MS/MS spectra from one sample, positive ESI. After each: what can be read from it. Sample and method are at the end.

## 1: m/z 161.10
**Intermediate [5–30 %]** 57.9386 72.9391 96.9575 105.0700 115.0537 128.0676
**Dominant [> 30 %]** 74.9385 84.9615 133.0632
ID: Reads as inorganic or metal-containing ion. A better scan would help confirm this. Retention time: 7.7 min.

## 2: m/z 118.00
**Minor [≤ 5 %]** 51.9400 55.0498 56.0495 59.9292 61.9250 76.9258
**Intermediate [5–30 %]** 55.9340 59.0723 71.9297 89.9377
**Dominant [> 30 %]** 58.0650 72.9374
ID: Reads as inorganic or metal-containing ion. Retention time: 7.8 min.

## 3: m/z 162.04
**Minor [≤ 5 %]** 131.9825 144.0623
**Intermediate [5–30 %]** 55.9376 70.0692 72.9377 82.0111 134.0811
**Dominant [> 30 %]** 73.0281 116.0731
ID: Small ions: 73.0281 C3H5O2+. Retention time: 7.8 min.

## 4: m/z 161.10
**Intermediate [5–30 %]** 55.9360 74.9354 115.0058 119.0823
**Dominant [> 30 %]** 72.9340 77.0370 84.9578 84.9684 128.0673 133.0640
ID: Reads as inorganic or metal-containing ion. A better scan would help confirm this. Retention time: 7.8 min.

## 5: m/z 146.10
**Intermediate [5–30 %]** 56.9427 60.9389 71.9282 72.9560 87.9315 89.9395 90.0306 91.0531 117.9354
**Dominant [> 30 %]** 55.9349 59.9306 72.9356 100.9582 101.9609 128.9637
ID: Reads as inorganic or metal-containing ion. Retention time: 7.7 min.

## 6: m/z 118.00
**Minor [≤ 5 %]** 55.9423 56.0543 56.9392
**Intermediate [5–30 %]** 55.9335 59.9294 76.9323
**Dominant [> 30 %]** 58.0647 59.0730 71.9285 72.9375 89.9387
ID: Reads as inorganic or metal-containing ion. Retention time: 7.8 min.

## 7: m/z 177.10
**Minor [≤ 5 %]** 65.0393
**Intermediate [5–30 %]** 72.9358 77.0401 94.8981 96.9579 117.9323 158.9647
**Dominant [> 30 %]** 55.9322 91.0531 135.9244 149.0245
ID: Reads as inorganic or metal-containing ion. A better scan would help confirm this. Retention time: 7.8 min.

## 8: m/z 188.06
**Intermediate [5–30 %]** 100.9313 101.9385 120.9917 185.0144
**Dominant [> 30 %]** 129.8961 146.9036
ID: Reads as inorganic or metal-containing ion. A better scan would help confirm this. Retention time: 7.8 min.

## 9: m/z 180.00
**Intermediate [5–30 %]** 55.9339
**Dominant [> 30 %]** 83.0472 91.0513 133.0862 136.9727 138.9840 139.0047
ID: Reads as inorganic or metal-containing ion. Retention time: 7.8 min.

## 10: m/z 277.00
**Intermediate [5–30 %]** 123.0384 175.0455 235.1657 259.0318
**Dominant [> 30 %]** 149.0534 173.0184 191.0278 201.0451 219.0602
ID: Reads as inorganic or metal-containing ion. A better scan would help confirm this. Retention time: 7.8 min.

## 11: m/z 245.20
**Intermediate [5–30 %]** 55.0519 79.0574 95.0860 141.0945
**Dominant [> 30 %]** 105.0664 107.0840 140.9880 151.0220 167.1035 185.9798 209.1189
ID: Reads as inorganic or metal-containing ion. A better scan would help confirm this. Retention time: 7.8 min.

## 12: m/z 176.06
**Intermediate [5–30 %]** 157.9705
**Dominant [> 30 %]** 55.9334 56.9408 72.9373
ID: Reads as inorganic or metal-containing ion. A better scan would help confirm this. Retention time: 7.8 min.

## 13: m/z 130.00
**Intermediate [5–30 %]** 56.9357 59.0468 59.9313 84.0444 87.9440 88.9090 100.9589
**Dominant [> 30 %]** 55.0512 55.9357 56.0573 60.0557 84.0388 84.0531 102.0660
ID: Reads as inorganic or metal-containing ion. A better scan would help confirm this. Retention time: 7.8 min.

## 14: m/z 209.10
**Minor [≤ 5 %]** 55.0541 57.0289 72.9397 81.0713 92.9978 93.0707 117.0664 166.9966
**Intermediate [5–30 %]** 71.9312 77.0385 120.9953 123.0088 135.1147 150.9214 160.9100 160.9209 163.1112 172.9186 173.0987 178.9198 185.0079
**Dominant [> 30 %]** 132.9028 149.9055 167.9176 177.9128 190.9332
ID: Reads as inorganic or metal-containing ion. Retention time: 7.8 min.

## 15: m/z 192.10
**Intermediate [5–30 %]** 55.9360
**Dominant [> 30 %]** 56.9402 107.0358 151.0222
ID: Reads as inorganic or metal-containing ion. A better scan would help confirm this. Retention time: 7.8 min.

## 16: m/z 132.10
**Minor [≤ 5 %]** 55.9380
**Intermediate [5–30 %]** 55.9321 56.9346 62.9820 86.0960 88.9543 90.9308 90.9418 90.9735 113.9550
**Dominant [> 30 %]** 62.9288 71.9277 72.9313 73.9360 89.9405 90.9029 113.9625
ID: Small ions: 86.0960 C5H12N+. Retention time: 7.7 min.

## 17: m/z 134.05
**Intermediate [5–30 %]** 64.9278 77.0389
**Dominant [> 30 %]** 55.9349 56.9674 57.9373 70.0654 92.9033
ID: Reads as inorganic or metal-containing ion. A better scan would help confirm this. Retention time: 7.8 min.

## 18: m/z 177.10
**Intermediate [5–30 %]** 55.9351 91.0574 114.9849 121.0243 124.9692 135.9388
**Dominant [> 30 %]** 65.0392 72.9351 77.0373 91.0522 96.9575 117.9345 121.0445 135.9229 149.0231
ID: Reads as inorganic or metal-containing ion. A better scan would help confirm this. Retention time: 7.8 min.

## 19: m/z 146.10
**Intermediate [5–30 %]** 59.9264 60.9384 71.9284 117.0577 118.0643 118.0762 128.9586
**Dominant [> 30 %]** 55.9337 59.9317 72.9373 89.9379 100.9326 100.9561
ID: Reads as inorganic or metal-containing ion. Retention time: 7.8 min.

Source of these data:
Organism: Mus musculus
Mass spectrometer: ABI Sciex 5600 TripleTOF
Sample metadata: genotype: Ahr heterozygous (Ahr+/-); treatment: none (chow diet); material: serum; chromatography: Reversed phase; ACQUITY UPLC BEH C18 (100 x 2.1mm,1.7um)
Study: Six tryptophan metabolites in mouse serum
